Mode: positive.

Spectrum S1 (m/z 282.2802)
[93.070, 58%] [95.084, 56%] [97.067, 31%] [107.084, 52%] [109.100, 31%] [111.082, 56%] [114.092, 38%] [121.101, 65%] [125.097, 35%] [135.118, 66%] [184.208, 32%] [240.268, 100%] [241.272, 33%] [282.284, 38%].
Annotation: C18H36NO+; most likely C18H35NO as [M+H]+. No structure assigned. Elutes at 7.9 min.
Peak formulas, by exact mass: 93.070 = C7H9+; 95.084 = C7H11+; 107.084 = C8H11+; 109.100 = C8H13+; 111.082 = C7H11O+; 114.092 = C6H12NO+; 121.101 = C9H13+; 125.097 = C8H13O+; 135.118 = C10H15+; 240.268 = C16H34N+

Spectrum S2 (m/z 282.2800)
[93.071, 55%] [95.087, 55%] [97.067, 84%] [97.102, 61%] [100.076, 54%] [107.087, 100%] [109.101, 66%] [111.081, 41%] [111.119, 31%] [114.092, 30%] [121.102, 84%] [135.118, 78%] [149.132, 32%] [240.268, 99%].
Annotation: C18H36NO+; most likely C18H35NO as [M+H]+. No structure assigned. Elutes at 7.9 min.
Peak formulas, by exact mass: 93.071 = C7H9+; 97.102 = C7H13+; 100.076 = C5H10NO+; 107.087 = C8H11+; 109.101 = C8H13+; 111.081 = C7H11O+; 114.092 = C6H12NO+; 121.102 = C9H13+; 135.118 = C10H15+; 149.132 = C11H17+; 240.268 = C16H34N+

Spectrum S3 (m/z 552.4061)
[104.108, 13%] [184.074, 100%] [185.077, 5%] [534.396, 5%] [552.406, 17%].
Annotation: Likely the lipid LPC 20:0 or its isomer PC O-20:0 (C28H58NO7P, [M+H]+). Elutes at 7.9 min.
Peak formulas, by exact mass: 104.108 = C5H14NO+; 534.396 = C28H57NO6P+; 552.406 = precursor

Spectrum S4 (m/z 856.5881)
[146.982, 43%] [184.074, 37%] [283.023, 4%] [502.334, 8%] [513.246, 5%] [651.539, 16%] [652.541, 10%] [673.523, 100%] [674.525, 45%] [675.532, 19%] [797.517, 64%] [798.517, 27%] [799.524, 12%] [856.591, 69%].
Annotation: Tentatively the lipid PC 40:6 (C48H84NO8P, [M+Na]+). Elutes at 8.0 min.
Peak formulas, by exact mass: 146.982 = C2H5NaO4P+; 797.517 = C45H75NaO8P+; 856.591 = precursor

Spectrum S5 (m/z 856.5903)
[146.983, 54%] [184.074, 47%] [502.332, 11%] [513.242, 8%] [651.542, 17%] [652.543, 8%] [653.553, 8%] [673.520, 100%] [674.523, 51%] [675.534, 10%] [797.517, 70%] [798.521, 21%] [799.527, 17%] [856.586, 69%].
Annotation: Tentatively the lipid PC 40:6 (C48H84NO8P, [M+Na]+). This scan alone may not settle the call. Elutes at 8.0 min.
Peak formulas, by exact mass: 797.517 = C45H75NaO8P+; 799.527 = C45H77NaO8P+; 856.586 = precursor

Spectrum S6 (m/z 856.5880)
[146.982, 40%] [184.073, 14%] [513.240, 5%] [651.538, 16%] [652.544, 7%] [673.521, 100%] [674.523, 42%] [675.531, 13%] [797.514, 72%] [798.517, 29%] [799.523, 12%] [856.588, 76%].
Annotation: Tentatively the lipid PC 40:6 (C48H84NO8P, [M+Na]+). Elutes at 8.2 min.
Peak formulas, by exact mass: 797.514 = C45H75NaO8P+; 856.588 = precursor

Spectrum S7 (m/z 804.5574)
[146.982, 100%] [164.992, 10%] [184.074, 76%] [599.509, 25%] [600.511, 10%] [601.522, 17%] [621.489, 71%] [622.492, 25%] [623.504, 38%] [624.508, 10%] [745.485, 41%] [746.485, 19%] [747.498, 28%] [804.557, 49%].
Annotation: C44H80NNaO8P+; most likely C44H80NO8P as [M+Na]+. No structure assigned. Class: Glycerophospholipids. Elutes at 8.3 min.
Peak formulas, by exact mass: 146.982 = C2H5NaO4P+; 745.485 = C41H71NaO8P+; 747.498 = C41H73NaO8P+; 804.557 = precursor

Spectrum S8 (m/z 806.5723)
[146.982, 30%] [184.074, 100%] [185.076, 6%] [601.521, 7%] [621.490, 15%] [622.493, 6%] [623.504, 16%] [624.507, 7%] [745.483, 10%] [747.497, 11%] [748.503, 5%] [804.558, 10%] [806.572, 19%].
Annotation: C46H81NO8P+; most likely C46H80NO8P as [M+H]+. No structure assigned. This scan alone may not settle the call. Elutes at 8.3 min.
Peak formulas, by exact mass: 146.982 = C4H4O4P+; 601.521 = C39H69O4+; 747.497 = C43H72O8P+; 806.572 = precursor

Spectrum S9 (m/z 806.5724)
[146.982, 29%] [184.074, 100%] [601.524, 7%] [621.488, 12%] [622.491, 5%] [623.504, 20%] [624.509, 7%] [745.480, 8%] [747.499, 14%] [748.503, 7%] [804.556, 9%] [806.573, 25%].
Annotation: C46H81NO8P+; most likely C46H80NO8P as [M+H]+. No structure assigned. This scan alone may not settle the call. Elutes at 8.3 min.
Peak formulas, by exact mass: 146.982 = C4H4O4P+; 747.499 = C43H72O8P+; 806.573 = precursor

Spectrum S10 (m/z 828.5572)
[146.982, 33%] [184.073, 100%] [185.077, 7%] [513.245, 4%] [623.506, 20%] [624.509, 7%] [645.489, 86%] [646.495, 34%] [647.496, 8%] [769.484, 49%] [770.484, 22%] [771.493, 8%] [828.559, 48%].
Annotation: Composition C46H80NNaO8P+; not identified further. This scan alone may not settle the call. Elutes at 8.4 min.
Peak formulas, by exact mass: 769.484 = C43H71NaO8P+; 771.493 = C43H73NaO8P+; 828.559 = precursor

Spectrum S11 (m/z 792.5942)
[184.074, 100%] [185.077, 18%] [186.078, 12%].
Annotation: Ion formula probably C46H83NO7P+. This scan alone may not settle the call. Elutes at 8.7 min.

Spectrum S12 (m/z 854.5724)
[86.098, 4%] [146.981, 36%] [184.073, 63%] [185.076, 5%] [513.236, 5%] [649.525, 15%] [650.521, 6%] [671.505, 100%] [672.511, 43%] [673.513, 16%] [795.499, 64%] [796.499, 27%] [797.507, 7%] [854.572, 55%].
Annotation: C48H82NNaO8P+; most likely C48H82NO8P as [M+Na]+. No structure assigned. Class: Glycerophospholipids. Elutes at 8.9 min.
Peak formulas, by exact mass: 86.098 = C5H12N+; 146.981 = C2H5NaO4P+; 513.236 = C27H39NaO6P+; 795.499 = C45H73NaO8P+; 797.507 = C45H75NaO8P+; 854.572 = precursor

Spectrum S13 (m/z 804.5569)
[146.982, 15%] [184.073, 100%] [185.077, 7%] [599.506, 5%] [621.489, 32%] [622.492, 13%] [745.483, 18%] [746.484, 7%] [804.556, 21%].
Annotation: Tentatively the lipid PC 38:7 (C46H78NO8P, [M+H]+). This scan alone may not settle the call. Elutes at 9.2 min.
Peak formulas, by exact mass: 599.506 = C39H67O4+; 745.483 = C43H70O8P+; 804.556 = precursor

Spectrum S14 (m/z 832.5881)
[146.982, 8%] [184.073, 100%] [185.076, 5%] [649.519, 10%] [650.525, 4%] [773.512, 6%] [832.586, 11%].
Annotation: Ion formula probably C46H84NNaO8P+. Elutes at 9.4 min.
Peak formulas, by exact mass: 146.982 = C2H5NaO4P+; 773.512 = C43H75NaO8P+; 832.586 = precursor

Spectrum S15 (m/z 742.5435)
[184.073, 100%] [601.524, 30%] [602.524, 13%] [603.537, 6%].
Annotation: Ion formula probably C41H77NO8P+. This scan alone may not settle the call. Elutes at 9.5 min.
Peak formulas, by exact mass: 601.524 = C39H69O4+; 603.537 = C39H71O4+

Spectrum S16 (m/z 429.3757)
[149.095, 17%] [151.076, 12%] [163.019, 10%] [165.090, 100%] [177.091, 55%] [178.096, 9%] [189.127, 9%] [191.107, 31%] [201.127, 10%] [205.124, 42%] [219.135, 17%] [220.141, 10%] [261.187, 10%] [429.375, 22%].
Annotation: Ion formula probably C29H49O2+. Elutes at 9.7 min.
Peak formulas, by exact mass: 149.095 = C10H13O+; 151.076 = C9H11O2+; 165.090 = C10H13O2+; 177.091 = C11H13O2+; 189.127 = C13H17O+; 191.107 = C12H15O2+; 201.127 = C14H17O+; 205.124 = C13H17O2+; 219.135 = C14H19O2+; 261.187 = C17H25O2+; 429.375 = precursor

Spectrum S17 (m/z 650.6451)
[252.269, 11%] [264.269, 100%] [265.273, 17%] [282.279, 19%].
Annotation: Tentatively the lipid Cer 42:1;O2 (C42H83NO3, [M+H]+). Elutes at 9.8 min.
Peak formulas, by exact mass: 252.269 = C17H34N+; 264.269 = C18H34N+; 282.279 = C18H36NO+

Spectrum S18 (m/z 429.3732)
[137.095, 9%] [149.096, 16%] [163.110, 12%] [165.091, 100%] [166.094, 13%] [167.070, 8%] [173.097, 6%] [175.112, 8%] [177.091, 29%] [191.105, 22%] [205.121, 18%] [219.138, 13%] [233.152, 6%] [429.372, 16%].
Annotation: Ion formula probably C29H49O2+. Elutes at 9.8 min.
Candidates, with the chance of each: Cc1c(C)c2c(c(C)c1O)C=CC(C)(CCCC(C)CCCC(C)CCCC(C)C)O2 as [M+H]+, p=30%; Tocopherylquinone, CC1=C(C)C(=O)C(CCC(C)(O)CCCC(C)CCCC(C)CCCC(C)C)=C(C)C1=O as [M+H-H2O]+, p=7%; other, p=63%
Peak formulas, by exact mass: 137.095 = C9H13O+; 149.096 = C10H13O+; 163.110 = C11H15O+; 165.091 = C10H13O2+; 173.097 = C12H13O+; 175.112 = C12H15O+; 177.091 = C11H13O2+; 191.105 = C12H15O2+; 205.121 = C13H17O2+; 219.138 = C14H19O2+; 233.152 = C15H21O2+; 429.372 = precursor

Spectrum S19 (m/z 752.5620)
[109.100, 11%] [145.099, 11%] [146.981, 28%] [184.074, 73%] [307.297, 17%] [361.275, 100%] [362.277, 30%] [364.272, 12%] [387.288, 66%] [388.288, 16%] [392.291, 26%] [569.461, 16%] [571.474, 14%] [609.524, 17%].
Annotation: Ion formula probably C43H79NO7P+. Class: Glycerophospholipids. Elutes at 9.9 min.
Peak formulas, by exact mass: 109.100 = C8H13+; 145.099 = C11H13+; 307.297 = C21H39O+; 361.275 = C23H37O3+; 387.288 = C25H39O3+; 569.461 = C37H61O4+; 571.474 = C37H63O4+

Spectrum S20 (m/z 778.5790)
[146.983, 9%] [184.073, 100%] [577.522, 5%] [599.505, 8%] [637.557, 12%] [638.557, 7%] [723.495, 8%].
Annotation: Ion formula probably C45H81NO7P+. Elutes at 10.0 min.
Peak formulas, by exact mass: 146.983 = C4H4O4P+; 577.522 = C37H69O4+; 599.505 = C39H67O4+; 637.557 = C43H73O3+; 638.557 = C39H77NO3P+

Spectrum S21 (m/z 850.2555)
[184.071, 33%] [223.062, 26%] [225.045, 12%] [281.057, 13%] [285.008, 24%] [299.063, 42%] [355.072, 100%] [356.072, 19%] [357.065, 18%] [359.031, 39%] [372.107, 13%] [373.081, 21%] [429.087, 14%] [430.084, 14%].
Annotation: Likely siloxane background ion. Elutes at 10.1 min.

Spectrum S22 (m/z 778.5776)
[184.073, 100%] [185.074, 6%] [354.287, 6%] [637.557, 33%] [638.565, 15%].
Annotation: Ion formula probably C45H81NO7P+. Elutes at 10.3 min.
Peak formulas, by exact mass: 637.557 = C43H73O3+

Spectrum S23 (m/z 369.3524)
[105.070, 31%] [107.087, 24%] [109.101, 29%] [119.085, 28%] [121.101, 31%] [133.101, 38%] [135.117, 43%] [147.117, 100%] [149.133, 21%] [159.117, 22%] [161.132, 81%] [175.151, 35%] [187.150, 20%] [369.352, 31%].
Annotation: Tentatively 5beta-cholestane-3alpha,7alpha-diol, CC(C)CCCC(C)C1CCC2C3C(O)CC4CC(O)CCC4(C)C3CCC12C or a related isomer (C27H48O2, [M+H-2H2O]+). Elutes at 10.3 min.
Candidates for C27H48O2 [M+H-2H2O]+, with the chance of each: 5-beta-cholestan-3-beta,6-beta-diol, CC(C)CCCC(C)C1CCC2C3CC(O)C4CC(O)CCC4(C)C3CCC12C, p=13%; CC(C)CCCC(C)C1CCC2C3CCC4CC(O)CC(O)C4(C)C3CCC12C, p=6%; 5beta-cholestane-3alpha,7alpha-diol, CC(C)CCCC(C)C1CCC2C3C(O)CC4CC(O)CCC4(C)C3CCC12C, p=5%; 5alpha-Hydroxycholesterol, CC(C)CCCC(C)C1CCC2C3CCC4(O)CC(O)CCC4(C)C3CCC12C, p=5%; other, p=71%
Peak formulas, by exact mass: 105.070 = C8H9+; 107.087 = C8H11+; 109.101 = C8H13+; 119.085 = C9H11+; 121.101 = C9H13+; 133.101 = C10H13+; 135.117 = C10H15+; 147.117 = C11H15+; 149.133 = C11H17+; 159.117 = C12H15+; 161.132 = C12H17+; 187.150 = C14H19+; 369.352 = precursor

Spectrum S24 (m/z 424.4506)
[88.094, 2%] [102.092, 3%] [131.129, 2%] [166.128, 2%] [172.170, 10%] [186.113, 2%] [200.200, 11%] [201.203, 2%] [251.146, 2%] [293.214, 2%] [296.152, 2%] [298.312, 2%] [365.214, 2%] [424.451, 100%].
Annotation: C28H58NO+; most likely C28H57NO as [M+H]+. No structure assigned. Elutes at 10.5 min.
Candidates for C28H57NO [M+H]+, with the chance of each: N-octadecyldecanamide, CCCCCCCCCCCCCCCCCCNC(=O)CCCCCCCCC, p=30%; N-hexadecyldodecanamide, CCCCCCCCCCCCCCCCNC(=O)CCCCCCCCCCC, p=19%; N-dodecylhexadecanamide, CCCCCCCCCCCCCCCC(=O)NCCCCCCCCCCCC, p=7%; other, p=44%
Peak formulas, by exact mass: 102.092 = C5H12NO+; 172.170 = C10H22NO+; 200.200 = C12H26NO+; 298.312 = C19H40NO+; 424.451 = precursor

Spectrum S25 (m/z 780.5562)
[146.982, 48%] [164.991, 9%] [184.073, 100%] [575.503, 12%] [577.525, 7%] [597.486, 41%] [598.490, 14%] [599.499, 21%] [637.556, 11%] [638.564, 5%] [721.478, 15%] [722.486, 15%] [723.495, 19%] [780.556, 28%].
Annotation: Ion formula probably C42H80NNaO8P+. Elutes at 10.6 min.
Peak formulas, by exact mass: 146.982 = C2H5NaO4P+; 164.991 = C2H7NaO5P+; 721.478 = C39H71NaO8P+; 723.495 = C39H73NaO8P+; 780.556 = precursor

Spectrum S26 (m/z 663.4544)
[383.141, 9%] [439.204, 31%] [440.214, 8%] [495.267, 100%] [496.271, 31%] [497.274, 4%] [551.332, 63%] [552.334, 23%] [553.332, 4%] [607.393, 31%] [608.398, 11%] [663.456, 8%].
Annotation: [M+H]+ of C42H63O4P, probably Tris(2,4-di-tert-butylphenyl)phosphate, CC(C)(C)c1ccc(OP(=O)(Oc2ccc(C(C)(C)C)cc2C(C)(C)C)Oc2ccc(C(C)(C)C)cc2C(C)(C)C)c(C(C)(C)C)c1. Elutes at 10.7 min.
Candidates for C42H63O4P [M+H]+, with the chance of each: Tris(2,4-di-tert-butylphenyl)phosphate, CC(C)(C)c1ccc(OP(=O)(Oc2ccc(C(C)(C)C)cc2C(C)(C)C)Oc2ccc(C(C)(C)C)cc2C(C)(C)C)c(C(C)(C)C)c1, p=84%; other, p=16%
Peak formulas, by exact mass: 383.141 = C22H24O4P+; 439.204 = C26H32O4P+; 495.267 = C30H40O4P+; 551.332 = C34H48O4P+; 607.393 = C38H56O4P+; 663.456 = precursor

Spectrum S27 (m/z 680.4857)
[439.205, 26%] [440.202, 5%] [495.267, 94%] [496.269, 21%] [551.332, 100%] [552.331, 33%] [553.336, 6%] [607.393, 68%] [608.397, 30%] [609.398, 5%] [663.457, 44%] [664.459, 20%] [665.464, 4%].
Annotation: [M+NH4]+ of C42H63O4P, probably Tris(2,4-di-tert-butylphenyl)phosphate, CC(C)(C)c1ccc(OP(=O)(Oc2ccc(C(C)(C)C)cc2C(C)(C)C)Oc2ccc(C(C)(C)C)cc2C(C)(C)C)c(C(C)(C)C)c1. Elutes at 10.7 min.
Candidates for C42H63O4P [M+NH4]+, with the chance of each: Tris(2,4-di-tert-butylphenyl)phosphate, CC(C)(C)c1ccc(OP(=O)(Oc2ccc(C(C)(C)C)cc2C(C)(C)C)Oc2ccc(C(C)(C)C)cc2C(C)(C)C)c(C(C)(C)C)c1, p=85%; other, p=15%
Peak formulas, by exact mass: 439.205 = C26H32O4P+; 440.202 = C25H31NO4P+; 495.267 = C30H40O4P+; 551.332 = C34H48O4P+; 607.393 = C38H56O4P+; 663.457 = C42H64O4P+

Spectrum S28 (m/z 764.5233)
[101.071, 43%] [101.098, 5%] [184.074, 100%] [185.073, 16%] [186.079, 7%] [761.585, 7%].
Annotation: Ion formula probably C43H75NO8P+. Elutes at 10.8 min.
Peak formulas, by exact mass: 101.098 = C6H13O+

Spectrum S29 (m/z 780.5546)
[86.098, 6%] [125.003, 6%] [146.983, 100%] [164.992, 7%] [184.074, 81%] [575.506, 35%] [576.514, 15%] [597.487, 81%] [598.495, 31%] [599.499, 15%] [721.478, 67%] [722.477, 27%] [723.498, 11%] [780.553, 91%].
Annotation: Tentatively the lipid PC 36:5 (C44H78NO8P, [M+H]+). Elutes at 11.1 min.
Peak formulas, by exact mass: 86.098 = C5H12N+; 146.983 = C4H4O4P+; 575.506 = C37H67O4+; 721.478 = C41H70O8P+; 722.477 = C40H69NO8P+; 723.498 = C41H72O8P+; 780.553 = precursor

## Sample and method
Source: Mus musculus
MS platform: impact
Study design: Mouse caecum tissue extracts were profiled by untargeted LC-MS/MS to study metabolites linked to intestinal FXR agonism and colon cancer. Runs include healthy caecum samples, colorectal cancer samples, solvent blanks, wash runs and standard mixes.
Health: colorectal cancer
Extract: methanol-water (1:1)
Method: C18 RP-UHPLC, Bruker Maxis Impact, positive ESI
Material: caecum tissue
Study: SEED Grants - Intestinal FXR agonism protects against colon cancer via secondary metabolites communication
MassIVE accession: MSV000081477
